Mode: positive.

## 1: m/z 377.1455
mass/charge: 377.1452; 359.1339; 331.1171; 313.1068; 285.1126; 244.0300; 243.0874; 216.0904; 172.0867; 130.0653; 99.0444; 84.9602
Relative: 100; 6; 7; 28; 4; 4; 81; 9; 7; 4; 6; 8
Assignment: Assigned ions: 172.0867 C10H10N3+, 99.0444 C5H7O2+. Likely Riboflavin, Cc1cc2nc3c(=O)[nH]c(=O)nc-3n(CC(O)C(O)C(O)CO)c2cc1C (C17H20N4O6, [M+H]+). Confidence 0.82. Retention time: 3.2 min.
Structure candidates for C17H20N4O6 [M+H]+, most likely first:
  Riboflavin, Cc1cc2nc3c(=O)[nH]c(=O)nc-3n(CC(O)C(O)C(O)CO)c2cc1C: 82%
  not listed: 18%

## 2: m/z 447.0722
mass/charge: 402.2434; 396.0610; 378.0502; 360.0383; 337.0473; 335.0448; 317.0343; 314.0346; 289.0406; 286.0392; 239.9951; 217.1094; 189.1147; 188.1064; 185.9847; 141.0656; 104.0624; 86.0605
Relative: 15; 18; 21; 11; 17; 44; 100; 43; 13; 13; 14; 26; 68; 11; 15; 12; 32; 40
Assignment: Fragments with one fitting formula: 141.0656 C6H9N2O2+, 86.0605 C4H8NO+. Retention time: 3.3 min.

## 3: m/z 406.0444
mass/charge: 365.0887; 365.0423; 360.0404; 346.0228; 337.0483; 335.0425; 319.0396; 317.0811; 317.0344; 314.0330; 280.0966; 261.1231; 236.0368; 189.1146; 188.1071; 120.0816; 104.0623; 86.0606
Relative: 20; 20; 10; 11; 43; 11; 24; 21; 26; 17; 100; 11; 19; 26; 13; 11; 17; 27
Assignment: Mass differences fit CH2O2 to 360.0404, C2H4O2 to 346.0228. Fragments with one fitting formula: 120.0816 C8H10N+, 86.0606 C4H8NO+. Retention time: 3.3 min.

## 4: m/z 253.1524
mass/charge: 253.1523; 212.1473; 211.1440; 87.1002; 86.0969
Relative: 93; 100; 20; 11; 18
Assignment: Composition C11H22N2NaO3+; not identified further. This ion alone may not settle the call. Retention time: 3.4 min.

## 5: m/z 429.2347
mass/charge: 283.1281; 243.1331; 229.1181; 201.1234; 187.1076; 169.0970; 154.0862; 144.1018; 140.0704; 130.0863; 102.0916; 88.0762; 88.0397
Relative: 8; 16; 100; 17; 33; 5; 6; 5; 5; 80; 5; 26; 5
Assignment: Fragment formulas: 229.1181 C10H17N2O4+, 130.0863 C6H12NO2+. C19H33N4O7+; most likely C19H32N4O7 as [M+H]+. No structure assigned. Confidence 0.73. Retention time: 3.5 min.

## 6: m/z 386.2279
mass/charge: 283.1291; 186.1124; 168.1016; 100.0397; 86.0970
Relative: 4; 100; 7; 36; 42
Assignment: Assigned ions: 186.1124 C9H16NO3+, 86.0970 C5H12N+. C18H32N3O6+; most likely C18H31N3O6 as [M+H]+. No structure assigned. Confidence 0.78. Retention time: 3.5 min.
Structure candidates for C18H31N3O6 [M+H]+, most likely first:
  O=C1CCC(=O)OCCCCCNC(=O)CCC(=O)N(O)CCCCCN1 (in silico): 13%
  not listed: 87%

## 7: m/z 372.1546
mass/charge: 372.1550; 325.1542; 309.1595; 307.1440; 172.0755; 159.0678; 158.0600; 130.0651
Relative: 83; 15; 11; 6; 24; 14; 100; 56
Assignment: Fragments: 172.0755 C11H10NO+, 158.0600 C10H8NO+, 130.0651 C9H8N+. Ion formula probably C19H22N3O5+. Confidence 0.65. Retention time: 3.7 min.

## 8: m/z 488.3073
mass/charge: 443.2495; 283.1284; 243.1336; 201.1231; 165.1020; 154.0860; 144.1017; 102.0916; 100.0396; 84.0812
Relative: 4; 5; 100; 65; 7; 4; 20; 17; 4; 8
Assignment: Fragments: 243.1336 C11H19N2O4+, 201.1231 C9H17N2O3+, 144.1017 C7H14NO2+, 102.0916 C5H12NO+. C22H42N5O7+; most likely C22H41N5O7 as [M+H]+. No structure assigned. Confidence 0.86. Retention time: 3.7 min.
Structure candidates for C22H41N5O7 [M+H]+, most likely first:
  CC(=O)N(O)CCCCCNC(=O)CCC(=O)N(O)CCCCCNC(=O)CCC(=O)N(C)C (in silico): 6%
  CCNC(=O)CCC(=O)NCCCCCN(O)C(=O)CCC(=O)NCCCCCN(O)C(C)=O (in silico): 5%
  not listed: 89%

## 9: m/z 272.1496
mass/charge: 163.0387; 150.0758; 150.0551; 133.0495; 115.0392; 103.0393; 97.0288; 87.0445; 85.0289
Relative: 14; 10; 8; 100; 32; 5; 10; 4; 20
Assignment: Formula candidates: C13H22NO5+ 0.50. If C13H22NO5+: main product ions: 133.0495 C5H9O4+, 115.0392 C5H7O3+. Retention time: 3.7 min.

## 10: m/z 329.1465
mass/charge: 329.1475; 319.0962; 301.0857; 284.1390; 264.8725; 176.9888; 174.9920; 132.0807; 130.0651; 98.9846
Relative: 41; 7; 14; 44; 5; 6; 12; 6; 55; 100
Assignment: Likely COc1cc(C=CC(=O)NCCCCNC(C)=O)ccc1O (C16H22N2O4, [M+Na]+). This ion alone may not settle the call. Confidence 0.82. Retention time: 3.8 min.

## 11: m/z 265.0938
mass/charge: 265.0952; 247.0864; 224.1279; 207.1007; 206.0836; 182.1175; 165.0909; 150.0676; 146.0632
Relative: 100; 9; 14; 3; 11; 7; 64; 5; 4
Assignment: Formula candidates: C11H13N4O4+ 0.09. Retention time: 3.8 min.

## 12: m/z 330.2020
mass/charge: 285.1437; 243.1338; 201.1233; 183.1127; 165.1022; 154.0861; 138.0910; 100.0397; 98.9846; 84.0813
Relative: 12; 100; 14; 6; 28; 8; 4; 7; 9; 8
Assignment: Formula candidates: C15H28N3O5+ 0.65. Top candidate: [M+H]+ of C15H27N3O5. Mass differences fit C2H7N to 285.1437. Fragments with one fitting formula: 100.0397 C4H6NO2+, 84.0813 C5H10N+. Retention time: 3.8 min.

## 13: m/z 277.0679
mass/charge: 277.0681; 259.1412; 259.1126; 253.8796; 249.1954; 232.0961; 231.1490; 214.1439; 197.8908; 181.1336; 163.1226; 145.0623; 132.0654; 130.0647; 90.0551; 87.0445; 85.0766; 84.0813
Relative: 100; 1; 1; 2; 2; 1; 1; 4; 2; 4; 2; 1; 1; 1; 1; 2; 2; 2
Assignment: Fragments with one fitting formula: 132.0654 C5H10NO3+, 130.0647 C9H8N+, 90.0551 C3H8NO2+, 87.0445 C4H7O2+, 85.0766 C4H9N2+. Possible markers: 130.0647 (indole methylene). Retention time: 3.8 min.

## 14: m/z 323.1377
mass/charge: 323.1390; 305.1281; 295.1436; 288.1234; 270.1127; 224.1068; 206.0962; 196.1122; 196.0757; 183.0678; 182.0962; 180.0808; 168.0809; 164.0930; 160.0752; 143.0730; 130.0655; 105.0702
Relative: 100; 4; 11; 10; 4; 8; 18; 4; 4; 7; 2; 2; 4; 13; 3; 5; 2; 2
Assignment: Mass differences fit H2O to 305.1281, CO to 295.1436. Fragments with one fitting formula: 130.0655 C9H8N+, 105.0702 C8H9+. Retention time: 3.9 min.

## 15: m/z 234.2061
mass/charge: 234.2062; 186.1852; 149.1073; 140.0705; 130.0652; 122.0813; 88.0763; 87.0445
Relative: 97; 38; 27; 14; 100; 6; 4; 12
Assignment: Ion formula probably C12H28NO3+. This spectrum alone may not be enough to confirm it. Retention time: 3.9 min.

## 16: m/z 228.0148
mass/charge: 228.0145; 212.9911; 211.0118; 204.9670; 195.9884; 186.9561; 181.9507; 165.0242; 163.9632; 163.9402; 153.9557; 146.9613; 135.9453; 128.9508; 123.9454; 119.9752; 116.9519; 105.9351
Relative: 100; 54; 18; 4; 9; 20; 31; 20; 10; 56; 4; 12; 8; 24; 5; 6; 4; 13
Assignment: Reads as inorganic or metal-containing ion. Confidence 0.80. Retention time: 3.9 min.

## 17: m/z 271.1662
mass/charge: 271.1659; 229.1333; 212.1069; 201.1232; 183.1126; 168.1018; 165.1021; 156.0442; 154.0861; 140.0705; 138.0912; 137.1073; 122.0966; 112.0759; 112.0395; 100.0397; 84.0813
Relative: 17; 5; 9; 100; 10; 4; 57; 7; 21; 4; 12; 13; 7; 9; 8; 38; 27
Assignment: Assigned ions: 201.1232 C9H17N2O3+, 165.1021 C9H13N2O+. C13H23N2O4+; most likely C13H22N2O4 as [M+H]+. No structure assigned. Confidence 0.86. Retention time: 3.9 min.

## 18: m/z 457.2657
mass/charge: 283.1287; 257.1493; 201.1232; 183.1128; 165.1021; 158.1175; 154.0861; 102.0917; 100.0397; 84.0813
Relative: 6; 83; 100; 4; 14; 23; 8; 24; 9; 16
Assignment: Fragments: 257.1493 C12H21N2O4+, 201.1232 C9H17N2O3+, 165.1021 C9H13N2O+, 158.1175 C8H16NO2+, 102.0917 C5H12NO+, 84.0813 C5H10N+. C21H37N4O7+; most likely C21H36N4O7 as [M+H]+. No structure assigned. Confidence 0.84. Retention time: 3.9 min.
Structure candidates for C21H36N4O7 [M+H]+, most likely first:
  CCC(=O)N(O)CCCCCNC(=O)CCC(=O)N(O)CCCCCN1C(=O)CCC1=O (in silico): 15%
  not listed: 85%

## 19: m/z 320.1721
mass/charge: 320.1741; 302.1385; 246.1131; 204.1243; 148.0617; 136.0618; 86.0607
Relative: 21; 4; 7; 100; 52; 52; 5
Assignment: Fragments: 204.1243 C10H14N5+, 148.0617 C6H6N5+, 136.0618 C5H6N5+, 86.0607 C4H8NO+. C15H22N5O3+; most likely C15H21N5O3 as [M+H]+. No structure assigned. Confidence 0.97. Retention time: 4.0 min.
Structure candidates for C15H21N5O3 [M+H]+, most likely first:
  CC(C)=CCNc1ncnc2c1ncn2C1CC(O)C(CO)O1: 30%
  5  -Deoxy-deoxyzeatin riboside, CC(C)=CCNc1ncnc2c1ncn2C1OC(C)C(O)C1O: 4%
  not listed: 66%

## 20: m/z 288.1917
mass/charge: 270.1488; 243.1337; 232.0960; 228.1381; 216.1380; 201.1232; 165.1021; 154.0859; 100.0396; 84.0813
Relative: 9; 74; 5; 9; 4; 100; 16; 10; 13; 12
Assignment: Ion formula probably C13H26N3O4+. This ion alone may not settle the call. Confidence 0.89. Retention time: 4.0 min.

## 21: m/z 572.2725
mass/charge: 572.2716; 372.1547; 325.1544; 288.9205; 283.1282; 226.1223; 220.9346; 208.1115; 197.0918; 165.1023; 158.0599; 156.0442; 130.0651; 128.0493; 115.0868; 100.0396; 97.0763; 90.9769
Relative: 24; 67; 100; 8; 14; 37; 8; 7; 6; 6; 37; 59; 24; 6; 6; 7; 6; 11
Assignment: Fragments with one fitting formula: 130.0651 C9H8N+, 128.0493 C9H6N+, 115.0868 C5H11N2O+, 100.0396 C4H6NO2+, 97.0763 C5H9N2+. Possible markers: 130.0651 (indole methylene). Retention time: 4.0 min.

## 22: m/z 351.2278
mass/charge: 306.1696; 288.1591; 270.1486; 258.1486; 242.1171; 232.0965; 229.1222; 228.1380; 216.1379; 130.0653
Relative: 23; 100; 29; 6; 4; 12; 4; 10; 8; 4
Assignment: Main product ions: 306.1696 C17H24NO4+, 288.1591 C17H22NO3+, 270.1486 C17H20NO2+, 216.1379 C14H18NO+. Ion formula probably C19H31N2O4+. Confidence 0.58. Retention time: 4.0 min.

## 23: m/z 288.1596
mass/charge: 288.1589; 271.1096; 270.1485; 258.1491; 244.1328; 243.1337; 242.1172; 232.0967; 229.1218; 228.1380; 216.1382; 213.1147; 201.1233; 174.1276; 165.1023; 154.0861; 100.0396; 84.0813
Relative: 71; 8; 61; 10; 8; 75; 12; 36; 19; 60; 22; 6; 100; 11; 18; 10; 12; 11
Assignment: Mass differences fit H2O to 270.1485, C2H6O to 242.1172, C4H8 to 232.0967, C2H4O2 to 228.1380. Fragments with one fitting formula: 174.1276 C12H16N+, 100.0396 C4H6NO2+, 84.0813 C5H10N+. Retention time: 4.0 min.

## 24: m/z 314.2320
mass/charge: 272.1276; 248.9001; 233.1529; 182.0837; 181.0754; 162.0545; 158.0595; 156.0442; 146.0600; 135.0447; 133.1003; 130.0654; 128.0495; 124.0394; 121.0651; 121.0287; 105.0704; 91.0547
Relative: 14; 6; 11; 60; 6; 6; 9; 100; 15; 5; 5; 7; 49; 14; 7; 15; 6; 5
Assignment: Ion formula probably C17H32NO4+. This scan alone may not settle the call. Retention time: 4.0 min.

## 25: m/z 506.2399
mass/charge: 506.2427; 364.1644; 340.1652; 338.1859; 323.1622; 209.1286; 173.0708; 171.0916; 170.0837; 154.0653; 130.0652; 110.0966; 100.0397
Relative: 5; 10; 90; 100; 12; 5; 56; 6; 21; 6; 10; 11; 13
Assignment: Peaks explained: 340.1652 C19H22N3O3+, 338.1859 C20H24N3O2+. Ion formula probably C27H32N5O5+. Confidence 0.61. Retention time: 4.0 min.

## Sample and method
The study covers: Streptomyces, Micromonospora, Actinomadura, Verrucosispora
Acquired on: Q Exactive
Preparation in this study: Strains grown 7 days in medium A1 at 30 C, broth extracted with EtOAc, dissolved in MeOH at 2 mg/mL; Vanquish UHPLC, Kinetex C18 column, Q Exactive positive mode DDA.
Time: 7 days
Medium: medium A1
Method: Q Exactive, C18, positive mode
Extract: ethyl acetate
Material: bacterial culture crude extract
Strain: PTE-024
Title: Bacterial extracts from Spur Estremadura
